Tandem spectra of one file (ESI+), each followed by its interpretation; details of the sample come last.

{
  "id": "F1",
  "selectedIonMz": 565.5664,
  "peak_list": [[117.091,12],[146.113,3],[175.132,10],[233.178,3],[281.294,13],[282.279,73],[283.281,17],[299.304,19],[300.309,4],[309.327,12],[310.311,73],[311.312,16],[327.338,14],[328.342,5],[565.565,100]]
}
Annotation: Likely N-[2-(hexadecanoylamino)ethyl]octadecanamide, CCCCCCCCCCCCCCCCCC(=O)NCCNC(=O)CCCCCCCCCCCCCCC or a close isomer (C36H72N2O2, [M+H]+). tR 9.0 min.
Fragment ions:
  m/z 565.565 precursor
  m/z 327.338 C20H43N2O+
  m/z 310.311 C20H40NO+
  m/z 309.327 C20H41N2+
  m/z 299.304 C18H39N2O+
  m/z 282.279 C18H36NO+
  m/z 281.294 C18H37N2+
  m/z 117.091 C6H13O2+
Chance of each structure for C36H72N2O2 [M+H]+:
  72% N-[2-(hexadecanoylamino)ethyl]octadecanamide, CCCCCCCCCCCCCCCCCC(=O)NCCNC(=O)CCCCCCCCCCCCCCC
  28% something else

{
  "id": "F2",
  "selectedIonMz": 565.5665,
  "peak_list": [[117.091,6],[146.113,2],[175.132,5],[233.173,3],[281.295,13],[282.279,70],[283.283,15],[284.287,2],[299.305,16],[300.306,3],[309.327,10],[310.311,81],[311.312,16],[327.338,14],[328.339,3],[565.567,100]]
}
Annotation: Likely N-[2-(hexadecanoylamino)ethyl]octadecanamide, CCCCCCCCCCCCCCCCCC(=O)NCCNC(=O)CCCCCCCCCCCCCCC or a close isomer (C36H72N2O2, [M+H]+). Class: Fatty Acyls. tR 9.0 min.
Fragment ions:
  m/z 565.567 precursor
  m/z 310.311 C20H40NO+
  m/z 309.327 C20H41N2+
  m/z 299.305 C18H39N2O+
  m/z 282.279 C18H36NO+
  m/z 281.295 C18H37N2+
  m/z 117.091 C6H13O2+
Chance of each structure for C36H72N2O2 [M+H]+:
  73% N-[2-(hexadecanoylamino)ethyl]octadecanamide, CCCCCCCCCCCCCCCCCC(=O)NCCNC(=O)CCCCCCCCCCCCCCC
  27% something else

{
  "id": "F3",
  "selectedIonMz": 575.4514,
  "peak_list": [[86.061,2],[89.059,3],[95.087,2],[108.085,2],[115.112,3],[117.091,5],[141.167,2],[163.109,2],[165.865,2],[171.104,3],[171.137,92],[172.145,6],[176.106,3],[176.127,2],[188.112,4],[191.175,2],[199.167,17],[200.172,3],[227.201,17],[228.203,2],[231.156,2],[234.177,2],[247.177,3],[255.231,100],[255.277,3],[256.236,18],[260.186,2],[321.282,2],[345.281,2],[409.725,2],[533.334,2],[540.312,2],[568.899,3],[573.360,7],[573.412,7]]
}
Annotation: Ion formula probably C32H63O8+. tR 8.7 min.
Fragment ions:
  m/z 255.231 C16H31O2+
  m/z 227.201 C14H27O2+
  m/z 171.137 C10H19O2+
  m/z 117.091 C6H13O2+
Chance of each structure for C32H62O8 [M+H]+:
  16% CCCCCCCCCCCCCC(=O)OCCOCCOCCOCCOCCOC(=O)CCCCCCC (in silico)
  84% something else

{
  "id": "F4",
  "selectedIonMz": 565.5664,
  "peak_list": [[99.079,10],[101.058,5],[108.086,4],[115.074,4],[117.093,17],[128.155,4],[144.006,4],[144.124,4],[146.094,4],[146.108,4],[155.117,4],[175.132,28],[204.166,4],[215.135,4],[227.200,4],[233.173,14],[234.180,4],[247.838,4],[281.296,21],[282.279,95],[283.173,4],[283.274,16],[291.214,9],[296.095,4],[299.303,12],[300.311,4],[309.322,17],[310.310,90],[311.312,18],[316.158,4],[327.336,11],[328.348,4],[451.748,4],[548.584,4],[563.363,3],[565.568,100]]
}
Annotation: Ion formula probably C36H73N2O2+. tR 8.9 min.
Fragment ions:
  m/z 565.568 precursor
  m/z 327.336 C20H43N2O+
  m/z 310.310 C20H40NO+
  m/z 283.274 C17H35N2O+
  m/z 282.279 C18H36NO+
  m/z 281.296 C18H37N2+
  m/z 227.200 C14H27O2+
  m/z 155.117 C8H15N2O+
Chance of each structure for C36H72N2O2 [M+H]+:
  20% N-[2-(hexadecanoylamino)ethyl]octadecanamide, CCCCCCCCCCCCCCCCCC(=O)NCCNC(=O)CCCCCCCCCCCCCCC
  9% N-[4-(hexadecanoylamino)butyl]hexadecanamide, CCCCCCCCCCCCCCCC(=O)NCCCCNC(=O)CCCCCCCCCCCCCCC
  71% something else

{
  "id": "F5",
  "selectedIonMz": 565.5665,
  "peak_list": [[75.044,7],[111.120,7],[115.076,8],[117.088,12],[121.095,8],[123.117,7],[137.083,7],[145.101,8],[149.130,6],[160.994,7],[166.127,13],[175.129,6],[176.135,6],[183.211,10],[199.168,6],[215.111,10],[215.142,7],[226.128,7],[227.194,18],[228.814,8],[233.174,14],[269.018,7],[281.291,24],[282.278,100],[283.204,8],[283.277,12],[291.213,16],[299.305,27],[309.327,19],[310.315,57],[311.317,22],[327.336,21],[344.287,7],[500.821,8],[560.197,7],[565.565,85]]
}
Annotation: Ion formula probably C36H73N2O2+. tR 8.9 min.
Fragment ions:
  m/z 565.565 precursor
  m/z 327.336 C20H43N2O+
  m/z 309.327 C20H41N2+
  m/z 299.305 C18H39N2O+
  m/z 282.278 C18H36NO+
  m/z 199.168 C12H23O2+
  m/z 183.211 C13H27+
  m/z 145.101 C11H13+
  m/z 123.117 C9H15+
  m/z 115.076 C6H11O2+
  m/z 75.044 C3H7O2+
Chance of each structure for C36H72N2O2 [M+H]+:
  36% N-[2-(hexadecanoylamino)ethyl]octadecanamide, CCCCCCCCCCCCCCCCCC(=O)NCCNC(=O)CCCCCCCCCCCCCCC
  10% N-[4-(hexadecanoylamino)butyl]hexadecanamide, CCCCCCCCCCCCCCCC(=O)NCCCCNC(=O)CCCCCCCCCCCCCCC
  54% something else

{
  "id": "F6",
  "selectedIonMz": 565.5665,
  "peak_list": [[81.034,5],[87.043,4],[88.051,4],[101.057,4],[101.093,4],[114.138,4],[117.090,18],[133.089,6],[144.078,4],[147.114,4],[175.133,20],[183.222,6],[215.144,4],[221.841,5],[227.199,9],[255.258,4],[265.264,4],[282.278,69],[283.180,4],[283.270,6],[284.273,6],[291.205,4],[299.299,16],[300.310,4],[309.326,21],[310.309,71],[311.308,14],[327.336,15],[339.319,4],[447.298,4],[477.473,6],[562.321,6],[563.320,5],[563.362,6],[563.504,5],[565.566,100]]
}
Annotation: Ion C36H73N2O2+, likely [M+H]+ of C36H72N2O2; structure open. tR 8.9 min.
Fragment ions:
  m/z 565.566 precursor
  m/z 327.336 C20H43N2O+
  m/z 310.309 C20H40NO+
  m/z 309.326 C20H41N2+
  m/z 282.278 C18H36NO+
  m/z 265.264 C17H33N2+
  m/z 227.199 C14H27O2+
  m/z 117.090 C6H13O2+
  m/z 87.043 C4H7O2+
Chance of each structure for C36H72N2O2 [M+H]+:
  29% N-[2-(hexadecanoylamino)ethyl]octadecanamide, CCCCCCCCCCCCCCCCCC(=O)NCCNC(=O)CCCCCCCCCCCCCCC
  14% N-[4-(hexadecanoylamino)butyl]hexadecanamide, CCCCCCCCCCCCCCCC(=O)NCCCCNC(=O)CCCCCCCCCCCCCCC
  57% something else

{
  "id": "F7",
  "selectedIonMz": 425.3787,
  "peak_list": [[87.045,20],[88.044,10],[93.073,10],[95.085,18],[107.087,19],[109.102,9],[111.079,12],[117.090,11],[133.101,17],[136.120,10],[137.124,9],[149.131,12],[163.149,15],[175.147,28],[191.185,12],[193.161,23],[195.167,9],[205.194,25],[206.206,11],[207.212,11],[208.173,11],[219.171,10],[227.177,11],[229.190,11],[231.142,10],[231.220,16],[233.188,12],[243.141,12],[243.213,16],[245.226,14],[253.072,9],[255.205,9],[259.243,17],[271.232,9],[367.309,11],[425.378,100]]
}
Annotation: Ion formula probably C30H49O+. tR 8.8 min.

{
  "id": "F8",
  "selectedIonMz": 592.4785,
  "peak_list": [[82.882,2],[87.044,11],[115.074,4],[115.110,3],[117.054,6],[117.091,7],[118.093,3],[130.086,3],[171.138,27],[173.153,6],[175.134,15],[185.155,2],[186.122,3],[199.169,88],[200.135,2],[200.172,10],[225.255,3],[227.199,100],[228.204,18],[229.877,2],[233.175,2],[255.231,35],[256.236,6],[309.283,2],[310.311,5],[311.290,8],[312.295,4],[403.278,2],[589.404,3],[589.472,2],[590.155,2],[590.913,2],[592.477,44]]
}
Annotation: Ion formula probably C32H66NO8+. Another ion of the same compound would help confirm this. tR 8.7 min.
Fragment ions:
  m/z 592.477 precursor
  m/z 310.311 C20H40NO+
  m/z 255.231 C16H31O2+
  m/z 227.199 C14H27O2+
  m/z 199.169 C12H23O2+
  m/z 175.134 C12H17N+•
  m/z 173.153 C10H21O2+
  m/z 171.138 C10H19O2+
  m/z 117.091 C6H13O2+
  m/z 117.054 C5H9O3+
  m/z 87.044 C4H7O2+

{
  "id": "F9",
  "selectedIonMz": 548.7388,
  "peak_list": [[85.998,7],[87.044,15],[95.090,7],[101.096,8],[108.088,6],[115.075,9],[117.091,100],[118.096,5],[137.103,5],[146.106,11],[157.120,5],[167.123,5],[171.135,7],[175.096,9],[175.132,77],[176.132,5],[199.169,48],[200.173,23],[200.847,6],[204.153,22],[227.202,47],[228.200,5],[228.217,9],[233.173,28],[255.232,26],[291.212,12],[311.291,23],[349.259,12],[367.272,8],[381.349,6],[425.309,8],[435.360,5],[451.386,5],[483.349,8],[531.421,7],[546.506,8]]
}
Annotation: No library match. Formula: undetermined. Small ions: 101.096 C6H13O+, 87.044 C4H7O2+. tR 8.7 min.

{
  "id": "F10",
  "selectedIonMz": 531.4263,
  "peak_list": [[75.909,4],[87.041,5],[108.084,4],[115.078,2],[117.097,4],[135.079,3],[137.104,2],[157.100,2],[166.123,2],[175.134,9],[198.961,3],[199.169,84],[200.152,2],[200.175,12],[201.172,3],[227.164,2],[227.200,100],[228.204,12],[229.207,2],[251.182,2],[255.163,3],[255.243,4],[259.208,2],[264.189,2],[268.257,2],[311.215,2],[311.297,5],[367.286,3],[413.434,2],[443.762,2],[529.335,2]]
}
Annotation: Ion formula probably C30H59O7+. A better scan would help confirm this. tR 8.7 min.
Fragment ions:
  m/z 227.200 C14H27O2+
  m/z 199.169 C12H23O2+

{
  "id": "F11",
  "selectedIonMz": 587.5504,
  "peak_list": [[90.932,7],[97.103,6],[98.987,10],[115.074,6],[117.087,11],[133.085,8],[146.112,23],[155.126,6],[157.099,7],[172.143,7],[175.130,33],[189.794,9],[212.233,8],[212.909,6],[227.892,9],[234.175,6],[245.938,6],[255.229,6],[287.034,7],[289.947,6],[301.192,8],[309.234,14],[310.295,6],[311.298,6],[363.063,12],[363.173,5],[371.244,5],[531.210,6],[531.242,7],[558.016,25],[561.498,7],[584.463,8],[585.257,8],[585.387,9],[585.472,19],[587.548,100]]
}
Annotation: Ion formula probably C36H72N2NaO2+. Another ion of the same compound would help confirm this. tR 9.0 min.

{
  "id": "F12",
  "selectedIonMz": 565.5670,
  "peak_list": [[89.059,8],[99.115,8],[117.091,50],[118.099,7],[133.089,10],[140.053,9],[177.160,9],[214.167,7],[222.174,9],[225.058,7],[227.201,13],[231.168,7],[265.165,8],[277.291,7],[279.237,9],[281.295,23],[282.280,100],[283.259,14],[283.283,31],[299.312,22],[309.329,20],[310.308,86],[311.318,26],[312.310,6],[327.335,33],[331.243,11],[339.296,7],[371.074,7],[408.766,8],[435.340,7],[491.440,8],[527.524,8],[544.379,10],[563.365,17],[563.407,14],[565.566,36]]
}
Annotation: Ion formula probably C36H73N2O2+. tR 8.8 min.
Fragment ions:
  m/z 565.566 precursor
  m/z 327.335 C20H43N2O+
  m/z 310.308 C20H40NO+
  m/z 282.280 C18H36NO+
  m/z 281.295 C18H37N2+
  m/z 227.201 C14H27O2+
  m/z 177.160 C8H21N2O2+
  m/z 133.089 C9H11N+•
  m/z 117.091 C6H13O2+
Chance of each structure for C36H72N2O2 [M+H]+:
  30% N-[2-(hexadecanoylamino)ethyl]octadecanamide, CCCCCCCCCCCCCCCCCC(=O)NCCNC(=O)CCCCCCCCCCCCCCC
  14% N-[4-(hexadecanoylamino)butyl]hexadecanamide, CCCCCCCCCCCCCCCC(=O)NCCCCNC(=O)CCCCCCCCCCCCCCC
  56% something else

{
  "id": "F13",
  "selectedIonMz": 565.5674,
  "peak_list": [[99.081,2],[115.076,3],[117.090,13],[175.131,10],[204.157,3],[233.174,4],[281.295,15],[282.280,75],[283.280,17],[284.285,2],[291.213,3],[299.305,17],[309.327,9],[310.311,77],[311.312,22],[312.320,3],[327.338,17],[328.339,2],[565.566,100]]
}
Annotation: Likely N-[2-(hexadecanoylamino)ethyl]octadecanamide, CCCCCCCCCCCCCCCCCC(=O)NCCNC(=O)CCCCCCCCCCCCCCC or a close isomer (C36H72N2O2, [M+H]+). tR 9.0 min.
Fragment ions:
  m/z 565.566 precursor
  m/z 327.338 C20H43N2O+
  m/z 310.311 C20H40NO+
  m/z 309.327 C20H41N2+
  m/z 299.305 C18H39N2O+
  m/z 282.280 C18H36NO+
  m/z 281.295 C18H37N2+
  m/z 117.090 C6H13O2+
Chance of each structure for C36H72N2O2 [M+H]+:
  72% N-[2-(hexadecanoylamino)ethyl]octadecanamide, CCCCCCCCCCCCCCCCCC(=O)NCCNC(=O)CCCCCCCCCCCCCCC
  28% something else

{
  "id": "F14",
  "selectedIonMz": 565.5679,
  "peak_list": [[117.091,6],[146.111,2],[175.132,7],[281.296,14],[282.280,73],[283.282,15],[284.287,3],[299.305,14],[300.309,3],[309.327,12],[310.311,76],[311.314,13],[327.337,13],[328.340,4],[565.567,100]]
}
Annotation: Likely N-[2-(hexadecanoylamino)ethyl]octadecanamide, CCCCCCCCCCCCCCCCCC(=O)NCCNC(=O)CCCCCCCCCCCCCCC or a close isomer (C36H72N2O2, [M+H]+). Class: Fatty Acyls. tR 9.0 min.
Fragment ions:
  m/z 565.567 precursor
  m/z 327.337 C20H43N2O+
  m/z 310.311 C20H40NO+
  m/z 309.327 C20H41N2+
  m/z 299.305 C18H39N2O+
  m/z 282.280 C18H36NO+
  m/z 281.296 C18H37N2+
  m/z 117.091 C6H13O2+
Chance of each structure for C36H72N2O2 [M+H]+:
  73% N-[2-(hexadecanoylamino)ethyl]octadecanamide, CCCCCCCCCCCCCCCCCC(=O)NCCNC(=O)CCCCCCCCCCCCCCC
  27% something else

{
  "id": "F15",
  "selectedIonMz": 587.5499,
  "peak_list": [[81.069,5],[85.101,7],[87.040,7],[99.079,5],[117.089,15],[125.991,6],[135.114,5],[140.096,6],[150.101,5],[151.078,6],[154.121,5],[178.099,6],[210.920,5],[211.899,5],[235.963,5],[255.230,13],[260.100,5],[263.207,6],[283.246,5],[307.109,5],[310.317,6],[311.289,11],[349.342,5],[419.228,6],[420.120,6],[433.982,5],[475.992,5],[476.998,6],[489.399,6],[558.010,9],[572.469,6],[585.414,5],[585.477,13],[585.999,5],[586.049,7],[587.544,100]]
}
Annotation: Ion formula probably C36H72N2NaO2+. Another ion of the same compound would help confirm this. tR 9.0 min.

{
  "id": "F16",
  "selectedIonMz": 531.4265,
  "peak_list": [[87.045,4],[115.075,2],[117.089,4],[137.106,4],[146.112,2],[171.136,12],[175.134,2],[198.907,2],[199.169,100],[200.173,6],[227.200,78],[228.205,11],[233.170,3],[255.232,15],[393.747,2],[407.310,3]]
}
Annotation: Ion formula probably C30H59O7+. tR 8.7 min.
Fragment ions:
  m/z 255.232 C16H31O2+
  m/z 227.200 C14H27O2+
  m/z 199.169 C12H23O2+
Chance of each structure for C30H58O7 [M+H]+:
  48% CCCCCCCCCCCC(=O)OCCOCCOCCOCCOC(=O)CCCCCCCCC
  52% something else

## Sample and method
Sample origin: Homo sapiens
Instrument: maXis impact HD
Preparation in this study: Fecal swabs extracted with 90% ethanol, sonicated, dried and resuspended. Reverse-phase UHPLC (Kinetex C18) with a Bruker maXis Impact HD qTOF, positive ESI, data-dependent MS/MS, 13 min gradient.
Material: stool (fecal swab)
Extract: 90% ethanol-water
Method: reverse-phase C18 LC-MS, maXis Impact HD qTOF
Study: American Gut Phase 1 - Metabolomics
Tags: human, stool, fecal, metabolome
